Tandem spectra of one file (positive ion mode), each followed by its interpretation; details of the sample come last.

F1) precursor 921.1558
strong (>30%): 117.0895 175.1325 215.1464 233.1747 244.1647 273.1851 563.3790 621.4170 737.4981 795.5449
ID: No annotation. RT = 573 s

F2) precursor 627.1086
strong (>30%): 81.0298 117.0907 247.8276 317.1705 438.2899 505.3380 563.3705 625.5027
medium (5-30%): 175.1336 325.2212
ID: By mass alone: 117.0907 C6H13O2+. RT = 574 s

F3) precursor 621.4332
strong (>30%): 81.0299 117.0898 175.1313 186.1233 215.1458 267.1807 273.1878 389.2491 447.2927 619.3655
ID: No confident match or formula. RT = 574 s

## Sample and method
Sample origin: Homo sapiens
Instrument: maXis
Material: feces
Title: Danone fermentation study
Accession: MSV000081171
